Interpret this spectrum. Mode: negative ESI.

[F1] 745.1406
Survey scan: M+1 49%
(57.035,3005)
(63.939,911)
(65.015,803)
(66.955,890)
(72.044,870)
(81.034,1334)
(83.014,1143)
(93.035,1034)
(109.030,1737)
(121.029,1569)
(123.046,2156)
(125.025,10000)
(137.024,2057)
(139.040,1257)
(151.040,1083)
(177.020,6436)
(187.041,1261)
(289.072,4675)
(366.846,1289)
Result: Ion formula probably C37H29O17-. Confidence 0.72. Eluted at 3.7 min. Energy setting: 60.
Peak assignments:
  289.072 C15H13O6-
  187.041 C11H7O3-
  177.020 C9H5O4-
  151.040 C8H7O3-
  139.040 C7H7O3-
  137.024 C7H5O3-
  125.025 C6H5O3-
  123.046 C7H7O2-
  121.029 C7H5O2-
  109.030 C6H5O2-
  93.035 C6H5O-
  83.014 C4H3O2-
  81.034 C5H5O-
  57.035 C3H5O-

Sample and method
Organism: Quercus ilex
MS platform: Thermo Q Exactive Orbitrap
Study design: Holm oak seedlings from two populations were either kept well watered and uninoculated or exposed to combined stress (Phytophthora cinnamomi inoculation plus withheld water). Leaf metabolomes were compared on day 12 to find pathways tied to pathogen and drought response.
Time: day 12
Method: negative mode
Treatment: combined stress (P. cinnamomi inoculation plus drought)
Material: leaf
Run details: chromatography: Reversed phase; ACQUITY UPLC BEH C18 (100 x 2.1mm,1.7um)
Project: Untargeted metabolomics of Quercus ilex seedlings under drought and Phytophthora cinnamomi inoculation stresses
